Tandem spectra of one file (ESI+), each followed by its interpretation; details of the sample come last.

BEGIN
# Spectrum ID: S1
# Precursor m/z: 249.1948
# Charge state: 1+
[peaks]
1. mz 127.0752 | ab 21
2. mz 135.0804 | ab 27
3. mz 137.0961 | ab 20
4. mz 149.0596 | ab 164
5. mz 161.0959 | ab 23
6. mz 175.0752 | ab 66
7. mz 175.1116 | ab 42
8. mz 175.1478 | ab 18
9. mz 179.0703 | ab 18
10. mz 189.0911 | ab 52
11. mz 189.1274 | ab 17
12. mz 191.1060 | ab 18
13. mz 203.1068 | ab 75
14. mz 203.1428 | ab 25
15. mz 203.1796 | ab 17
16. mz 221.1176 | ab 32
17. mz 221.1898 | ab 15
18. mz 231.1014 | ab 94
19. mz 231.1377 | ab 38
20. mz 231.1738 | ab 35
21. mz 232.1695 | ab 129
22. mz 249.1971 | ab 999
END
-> Best ion formula, uncertain: C15H25N2O+. The call may need more than this one scan. Retention time: 6.7 min.

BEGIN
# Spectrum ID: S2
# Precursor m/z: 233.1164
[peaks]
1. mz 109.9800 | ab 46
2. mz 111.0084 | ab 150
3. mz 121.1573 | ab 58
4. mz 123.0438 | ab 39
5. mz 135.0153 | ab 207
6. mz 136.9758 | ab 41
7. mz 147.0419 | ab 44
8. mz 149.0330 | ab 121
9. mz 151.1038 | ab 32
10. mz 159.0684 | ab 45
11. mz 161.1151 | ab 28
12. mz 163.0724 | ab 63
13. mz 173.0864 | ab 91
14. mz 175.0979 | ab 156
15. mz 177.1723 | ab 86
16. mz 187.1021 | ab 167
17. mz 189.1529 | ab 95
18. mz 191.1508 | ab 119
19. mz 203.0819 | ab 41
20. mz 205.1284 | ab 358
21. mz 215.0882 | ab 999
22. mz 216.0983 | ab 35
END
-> The ion is C14H17O3+. This scan alone may not settle the call. Some main peaks are unassigned, so the spectrum may be mixed. Retention time: 6.7 min.

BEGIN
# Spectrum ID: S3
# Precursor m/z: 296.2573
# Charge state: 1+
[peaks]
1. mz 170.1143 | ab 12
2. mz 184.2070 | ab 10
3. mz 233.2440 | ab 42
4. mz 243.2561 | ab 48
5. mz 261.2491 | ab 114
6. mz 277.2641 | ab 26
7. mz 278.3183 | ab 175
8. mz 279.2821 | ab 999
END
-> Best ion formula, uncertain: C18H34NO2+. This scan alone may not settle the call. Some main peaks are unassigned, so the spectrum may be mixed. Retention time: 6.8 min.

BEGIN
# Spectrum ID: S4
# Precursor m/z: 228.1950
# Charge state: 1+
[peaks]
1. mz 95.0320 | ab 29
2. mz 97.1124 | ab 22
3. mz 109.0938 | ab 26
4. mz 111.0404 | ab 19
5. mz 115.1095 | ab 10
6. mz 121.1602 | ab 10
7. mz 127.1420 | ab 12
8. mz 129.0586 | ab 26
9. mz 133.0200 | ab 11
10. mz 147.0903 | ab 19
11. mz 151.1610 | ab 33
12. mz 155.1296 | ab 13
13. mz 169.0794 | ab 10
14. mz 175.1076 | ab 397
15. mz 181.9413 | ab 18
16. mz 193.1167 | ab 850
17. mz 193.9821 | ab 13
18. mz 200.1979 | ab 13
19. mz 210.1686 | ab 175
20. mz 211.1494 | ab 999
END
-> Best ion formula, uncertain: C13H26NO2+. This scan alone may not settle the call. Some main peaks are unassigned, so the spectrum may be mixed. Retention time: 6.8 min.

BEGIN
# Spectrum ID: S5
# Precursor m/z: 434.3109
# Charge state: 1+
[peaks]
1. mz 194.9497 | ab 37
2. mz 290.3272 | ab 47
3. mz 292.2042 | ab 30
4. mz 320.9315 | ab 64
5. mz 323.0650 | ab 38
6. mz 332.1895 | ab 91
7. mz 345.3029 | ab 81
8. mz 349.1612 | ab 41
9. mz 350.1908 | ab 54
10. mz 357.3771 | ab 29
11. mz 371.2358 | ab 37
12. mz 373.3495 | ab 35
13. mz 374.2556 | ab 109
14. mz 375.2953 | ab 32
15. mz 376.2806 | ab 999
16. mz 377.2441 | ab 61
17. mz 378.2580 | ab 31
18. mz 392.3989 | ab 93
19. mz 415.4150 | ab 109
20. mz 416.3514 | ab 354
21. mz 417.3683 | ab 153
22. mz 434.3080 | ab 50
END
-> Best ion formula, uncertain: C23H40N5O3+. This scan alone may not settle the call. Retention time: 6.9 min.

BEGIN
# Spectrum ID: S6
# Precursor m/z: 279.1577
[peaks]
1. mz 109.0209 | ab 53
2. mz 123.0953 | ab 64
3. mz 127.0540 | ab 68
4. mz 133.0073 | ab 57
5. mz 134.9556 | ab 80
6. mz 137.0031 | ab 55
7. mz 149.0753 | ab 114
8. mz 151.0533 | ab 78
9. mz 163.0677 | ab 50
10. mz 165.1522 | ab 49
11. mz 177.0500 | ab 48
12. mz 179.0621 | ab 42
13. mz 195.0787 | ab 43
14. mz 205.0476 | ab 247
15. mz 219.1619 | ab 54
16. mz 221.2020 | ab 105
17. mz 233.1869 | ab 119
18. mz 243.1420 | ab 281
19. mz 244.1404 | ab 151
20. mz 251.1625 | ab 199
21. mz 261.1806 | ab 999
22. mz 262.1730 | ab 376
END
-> Best ion formula, uncertain: C16H23O4+. Some main peaks are unassigned, so the spectrum may be mixed. Retention time: 6.9 min.

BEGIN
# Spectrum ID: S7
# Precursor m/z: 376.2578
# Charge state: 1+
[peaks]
1. mz 209.1328 | ab 126
2. mz 275.2290 | ab 49
3. mz 277.2365 | ab 33
4. mz 292.2444 | ab 70
5. mz 293.2005 | ab 999 | ann C20H25N2+ (CH9NO3 lost)
6. mz 302.2225 | ab 534 | ann C18H28N3O+ (C3H6O2 lost)
7. mz 319.1658 | ab 42
8. mz 320.1288 | ab 40
9. mz 358.2830 | ab 744
10. mz 359.3927 | ab 28
END
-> [M+H]+ of C21H33N3O3, probably CC(C)(C)C(=O)Nc1cc(NC(=O)C(C)(C)C)cc(NC(=O)C(C)(C)C)c1. This scan alone may not settle the call. Retention time: 6.9 min.
Structure candidates for C21H33N3O3 [M+H]+, most likely first: 72% CC(C)(C)C(=O)Nc1cc(NC(=O)C(C)(C)C)cc(NC(=O)C(C)(C)C)c1; 28% other

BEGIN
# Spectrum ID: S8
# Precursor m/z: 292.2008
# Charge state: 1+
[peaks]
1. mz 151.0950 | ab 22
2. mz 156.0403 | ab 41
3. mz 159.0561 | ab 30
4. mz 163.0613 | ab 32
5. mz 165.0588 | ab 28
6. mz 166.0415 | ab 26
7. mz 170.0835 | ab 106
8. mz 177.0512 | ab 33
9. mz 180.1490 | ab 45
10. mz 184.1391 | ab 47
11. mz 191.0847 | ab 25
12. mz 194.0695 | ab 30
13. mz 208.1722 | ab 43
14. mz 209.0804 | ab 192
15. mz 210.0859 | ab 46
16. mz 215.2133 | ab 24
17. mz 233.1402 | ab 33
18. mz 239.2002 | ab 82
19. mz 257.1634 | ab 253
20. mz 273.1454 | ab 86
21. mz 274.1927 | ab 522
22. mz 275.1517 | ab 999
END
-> Best ion formula, uncertain: C16H26N3O2+. This scan alone may not settle the call. Some main peaks are unassigned, so the spectrum may be mixed. Retention time: 7.1 min.

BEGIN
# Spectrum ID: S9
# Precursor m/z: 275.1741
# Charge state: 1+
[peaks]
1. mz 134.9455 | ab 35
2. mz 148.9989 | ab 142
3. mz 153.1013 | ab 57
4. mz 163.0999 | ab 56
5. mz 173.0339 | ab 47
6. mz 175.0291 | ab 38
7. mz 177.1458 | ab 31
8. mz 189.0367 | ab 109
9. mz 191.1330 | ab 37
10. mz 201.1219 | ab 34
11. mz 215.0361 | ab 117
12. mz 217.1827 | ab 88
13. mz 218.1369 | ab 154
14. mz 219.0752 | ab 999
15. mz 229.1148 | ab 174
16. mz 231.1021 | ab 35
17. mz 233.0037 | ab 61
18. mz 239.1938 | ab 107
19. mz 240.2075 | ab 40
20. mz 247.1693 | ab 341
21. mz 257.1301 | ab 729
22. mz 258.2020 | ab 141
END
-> Best ion formula, uncertain: C16H23N2O2+. This scan alone may not settle the call. Some main peaks are unassigned, so the spectrum may be mixed. Retention time: 7.1 min.

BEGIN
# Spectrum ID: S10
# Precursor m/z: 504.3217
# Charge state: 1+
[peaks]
1. mz 128.1068 | ab 81
2. mz 128.1181 | ab 19
3. mz 129.1090 | ab 22
4. mz 140.1432 | ab 37
5. mz 141.1465 | ab 16
6. mz 205.0988 | ab 25
7. mz 319.1082 | ab 66 | ann C17H20O4P+
8. mz 375.1716 | ab 999 | ann C21H28O4P+
9. mz 376.2603 | ab 48 | ann C19H39NO4P+
10. mz 377.2616 | ab 57
11. mz 431.2336 | ab 647 | ann C25H36O4P+ (C4H11N lost)
12. mz 487.2962 | ab 169 | ann C29H44O4P+ (NH3 lost)
END
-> Best ion formula, uncertain: C29H47NO4P+. Retention time: 7.2 min.
Structure candidates for C29H43O4P [M+NH4]+, most likely first: 47% CC(C)(C)c1cc2c(c(C(C)(C)C)c1)OP(=O)(O)Oc1c(cc(C(C)(C)C)cc1C(C)(C)C)C2; 53% other

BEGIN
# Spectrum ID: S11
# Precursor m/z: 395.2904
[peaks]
1. mz 114.9607 | ab 15
2. mz 123.0811 | ab 17
3. mz 128.9530 | ab 31
4. mz 130.0974 | ab 19
5. mz 133.9652 | ab 18
6. mz 246.1907 | ab 18
7. mz 257.2327 | ab 16
8. mz 263.1617 | ab 19
9. mz 279.1552 | ab 32
10. mz 321.1431 | ab 18
11. mz 321.2031 | ab 29
12. mz 331.3035 | ab 14
13. mz 335.2166 | ab 39
14. mz 363.1548 | ab 33
15. mz 377.2603 | ab 38
16. mz 378.2655 | ab 999 | ann C23H32N5+ (NH3 lost)
END
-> Best ion formula, uncertain: C23H35N6+. This scan alone may not settle the call. Retention time: 7.3 min.

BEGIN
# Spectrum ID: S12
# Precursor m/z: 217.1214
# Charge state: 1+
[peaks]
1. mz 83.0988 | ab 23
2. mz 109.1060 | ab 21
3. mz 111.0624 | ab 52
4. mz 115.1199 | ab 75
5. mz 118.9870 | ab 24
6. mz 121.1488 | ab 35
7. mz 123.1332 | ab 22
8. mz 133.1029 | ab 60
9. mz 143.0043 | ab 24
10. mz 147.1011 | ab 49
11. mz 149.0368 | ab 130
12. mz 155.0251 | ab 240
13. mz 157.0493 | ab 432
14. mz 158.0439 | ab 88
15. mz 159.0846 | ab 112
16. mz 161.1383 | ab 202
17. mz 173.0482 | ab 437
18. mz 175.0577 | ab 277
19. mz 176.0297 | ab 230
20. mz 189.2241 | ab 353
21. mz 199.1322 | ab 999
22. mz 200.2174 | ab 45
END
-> Best ion formula, uncertain: C14H17O2+. This scan alone may not settle the call. Some main peaks are unassigned, so the spectrum may be mixed. Retention time: 7.4 min.

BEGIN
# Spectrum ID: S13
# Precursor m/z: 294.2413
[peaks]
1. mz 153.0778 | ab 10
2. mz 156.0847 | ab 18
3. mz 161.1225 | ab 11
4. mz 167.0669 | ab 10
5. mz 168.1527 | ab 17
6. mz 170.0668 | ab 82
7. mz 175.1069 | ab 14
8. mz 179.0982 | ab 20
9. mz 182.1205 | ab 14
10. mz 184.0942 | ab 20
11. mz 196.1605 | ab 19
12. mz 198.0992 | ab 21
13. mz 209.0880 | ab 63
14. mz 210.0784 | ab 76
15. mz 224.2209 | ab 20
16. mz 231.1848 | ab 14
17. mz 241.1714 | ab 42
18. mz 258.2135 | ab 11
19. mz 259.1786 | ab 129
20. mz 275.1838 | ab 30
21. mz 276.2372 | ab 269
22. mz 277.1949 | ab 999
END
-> Best ion formula, uncertain: C18H32NO2+. This scan alone may not settle the call. Some main peaks are unassigned, so the spectrum may be mixed. Retention time: 7.4 min.

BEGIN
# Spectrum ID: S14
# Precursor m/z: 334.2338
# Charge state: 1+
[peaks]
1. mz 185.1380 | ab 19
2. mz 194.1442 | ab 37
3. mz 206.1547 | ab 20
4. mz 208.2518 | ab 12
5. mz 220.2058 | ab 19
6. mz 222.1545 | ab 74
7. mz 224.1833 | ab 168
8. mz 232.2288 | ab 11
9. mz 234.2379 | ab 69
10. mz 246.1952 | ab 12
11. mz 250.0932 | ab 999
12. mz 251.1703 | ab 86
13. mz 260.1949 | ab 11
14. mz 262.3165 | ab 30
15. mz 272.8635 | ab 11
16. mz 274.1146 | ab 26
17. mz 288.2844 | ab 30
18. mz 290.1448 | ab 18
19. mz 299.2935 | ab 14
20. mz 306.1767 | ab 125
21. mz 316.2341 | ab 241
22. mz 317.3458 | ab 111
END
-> The ion is C18H33NNaO3+. Another ion of the same compound would help confirm this. Some main peaks are unassigned, so the spectrum may be mixed. Retention time: 7.4 min.

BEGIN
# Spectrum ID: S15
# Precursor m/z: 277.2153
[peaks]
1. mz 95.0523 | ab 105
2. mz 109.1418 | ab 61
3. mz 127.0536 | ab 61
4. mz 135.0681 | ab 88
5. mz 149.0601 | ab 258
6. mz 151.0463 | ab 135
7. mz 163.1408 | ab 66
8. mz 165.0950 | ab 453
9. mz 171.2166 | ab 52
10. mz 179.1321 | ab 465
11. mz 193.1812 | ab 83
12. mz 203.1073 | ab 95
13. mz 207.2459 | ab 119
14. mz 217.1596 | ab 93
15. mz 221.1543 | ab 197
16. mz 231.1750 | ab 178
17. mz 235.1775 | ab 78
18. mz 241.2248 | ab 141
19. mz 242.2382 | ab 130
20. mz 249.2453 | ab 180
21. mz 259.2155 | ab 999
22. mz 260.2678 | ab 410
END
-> Best ion formula, uncertain: C18H29O2+. Some main peaks are unassigned, so the spectrum may be mixed. Retention time: 7.6 min.

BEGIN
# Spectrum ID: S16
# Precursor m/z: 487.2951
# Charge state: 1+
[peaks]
1. mz 112.0868 | ab 18
2. mz 263.0461 | ab 12
3. mz 319.1092 | ab 182 | ann C17H20O4P+
4. mz 375.1720 | ab 999 | ann C21H28O4P+
5. mz 431.2343 | ab 141 | ann C25H36O4P+ (C4H8 lost)
END
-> [M+H]+ of C29H43O4P; best candidate, uncertain: CC(C)(C)c1cc2c(c(C(C)(C)C)c1)OP(=O)(O)Oc1c(cc(C(C)(C)C)cc1C(C)(C)C)C2. Class: Organic phosphoric acids and derivatives. Retention time: 7.6 min.
Structure candidates for C29H43O4P [M+H]+, most likely first: 53% CC(C)(C)c1cc2c(c(C(C)(C)C)c1)OP(=O)(O)Oc1c(cc(C(C)(C)C)cc1C(C)(C)C)C2; 4% CC(C)(C)c1ccc2c(C(C)(C)C)c1Cc1c(C(C)(C)C)ccc(c1C(C)(C)C)OP(=O)(O)O2; 4% COP1(=O)Oc2c(cc(C(C)(C)C)cc2C(C)(C)C)-c2cc(C(C)(C)C)cc(C(C)(C)C)c2O1; 4% CC(C)(C)c1cc2c(c(C(C)(C)C)c1)Cc1c(cc(C(C)(C)C)cc1C(C)(C)C)OP(=O)(O)O2; 35% other

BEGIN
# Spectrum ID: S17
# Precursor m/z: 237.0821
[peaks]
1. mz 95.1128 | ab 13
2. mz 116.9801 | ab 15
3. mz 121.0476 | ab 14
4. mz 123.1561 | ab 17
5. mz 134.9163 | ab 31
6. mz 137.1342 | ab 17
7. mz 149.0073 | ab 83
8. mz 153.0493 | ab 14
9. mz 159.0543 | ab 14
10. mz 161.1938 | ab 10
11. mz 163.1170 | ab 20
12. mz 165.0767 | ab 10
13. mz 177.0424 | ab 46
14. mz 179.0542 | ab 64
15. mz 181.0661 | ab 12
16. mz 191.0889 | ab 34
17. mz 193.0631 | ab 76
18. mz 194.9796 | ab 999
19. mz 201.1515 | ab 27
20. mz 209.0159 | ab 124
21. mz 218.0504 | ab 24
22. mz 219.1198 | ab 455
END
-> Reads as calcium adduct ion (CaC8H21O3S+). This scan alone may not settle the call. Retention time: 7.8 min.

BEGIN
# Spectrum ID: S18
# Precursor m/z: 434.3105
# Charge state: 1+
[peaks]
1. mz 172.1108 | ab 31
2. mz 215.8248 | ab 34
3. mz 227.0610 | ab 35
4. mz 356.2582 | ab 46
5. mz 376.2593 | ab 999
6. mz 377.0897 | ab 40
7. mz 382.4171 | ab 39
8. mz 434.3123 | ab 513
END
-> No confident match or formula. Retention time: 7.9 min.

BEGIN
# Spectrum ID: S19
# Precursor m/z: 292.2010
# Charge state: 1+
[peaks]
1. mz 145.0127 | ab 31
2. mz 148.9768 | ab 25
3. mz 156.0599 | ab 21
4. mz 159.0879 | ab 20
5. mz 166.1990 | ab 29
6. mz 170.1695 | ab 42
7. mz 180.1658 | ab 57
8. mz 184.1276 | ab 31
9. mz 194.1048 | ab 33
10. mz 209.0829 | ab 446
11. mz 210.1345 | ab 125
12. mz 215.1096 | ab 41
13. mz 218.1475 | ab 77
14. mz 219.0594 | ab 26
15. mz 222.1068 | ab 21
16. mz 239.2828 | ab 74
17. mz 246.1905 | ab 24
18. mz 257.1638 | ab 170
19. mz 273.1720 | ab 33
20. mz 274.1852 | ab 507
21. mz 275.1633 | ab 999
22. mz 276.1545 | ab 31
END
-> The ion is C16H26N3O2+. This scan alone may not settle the call. Retention time: 8.1 min.

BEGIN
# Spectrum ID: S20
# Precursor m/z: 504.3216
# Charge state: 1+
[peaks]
1. mz 128.1068 | ab 128
2. mz 128.1178 | ab 17
3. mz 129.1096 | ab 27
4. mz 319.1086 | ab 84 | ann C17H20O4P+
5. mz 375.1718 | ab 999 | ann C21H28O4P+
6. mz 376.2592 | ab 48
7. mz 377.2616 | ab 64
8. mz 431.2339 | ab 558 | ann C25H36O4P+ (C4H11N lost)
9. mz 487.2968 | ab 138 | ann C29H44O4P+ (NH3 lost)
END
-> Best ion formula, uncertain: C29H47NO4P+. Retention time: 8.3 min.
Structure candidates for C29H43O4P [M+NH4]+, most likely first: 47% CC(C)(C)c1cc2c(c(C(C)(C)C)c1)OP(=O)(O)Oc1c(cc(C(C)(C)C)cc1C(C)(C)C)C2; 53% other

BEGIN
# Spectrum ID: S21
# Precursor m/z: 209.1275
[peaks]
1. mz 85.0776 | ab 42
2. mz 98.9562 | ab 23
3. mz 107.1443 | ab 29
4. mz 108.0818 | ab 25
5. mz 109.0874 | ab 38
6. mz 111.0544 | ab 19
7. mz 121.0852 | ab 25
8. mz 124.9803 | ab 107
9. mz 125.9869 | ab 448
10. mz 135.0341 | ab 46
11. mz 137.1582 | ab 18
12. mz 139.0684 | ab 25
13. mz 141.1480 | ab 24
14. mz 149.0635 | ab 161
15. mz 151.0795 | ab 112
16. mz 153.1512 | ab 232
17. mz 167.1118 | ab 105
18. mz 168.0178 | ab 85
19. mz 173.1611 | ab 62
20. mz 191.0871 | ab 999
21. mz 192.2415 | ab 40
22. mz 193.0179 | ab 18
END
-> Best ion formula, uncertain: C11H17N2O2+. Some main peaks are unassigned, so the spectrum may be mixed. Retention time: 8.4 min.

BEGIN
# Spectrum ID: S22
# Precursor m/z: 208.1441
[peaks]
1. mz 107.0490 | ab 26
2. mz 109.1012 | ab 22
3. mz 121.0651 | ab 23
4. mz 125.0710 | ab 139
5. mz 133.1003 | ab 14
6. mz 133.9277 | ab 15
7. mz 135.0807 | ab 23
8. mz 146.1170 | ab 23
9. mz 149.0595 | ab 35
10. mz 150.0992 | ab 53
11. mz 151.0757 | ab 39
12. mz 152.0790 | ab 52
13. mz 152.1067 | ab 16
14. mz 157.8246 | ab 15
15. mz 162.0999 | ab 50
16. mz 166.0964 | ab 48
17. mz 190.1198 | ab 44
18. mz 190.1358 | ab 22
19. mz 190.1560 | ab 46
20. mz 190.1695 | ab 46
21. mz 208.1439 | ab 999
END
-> The ion is C11H18N3O+. This scan alone may not settle the call. Retention time: 8.4 min.

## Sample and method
Source: Homo sapiens
Instrument: LTQ Orbitrap Velos
Method: lipidomics, positive mode
Material: Calu-3 2B4 cells
Time: 7 hours
Treatment: MERS-CoV delta35 mutant infection
Data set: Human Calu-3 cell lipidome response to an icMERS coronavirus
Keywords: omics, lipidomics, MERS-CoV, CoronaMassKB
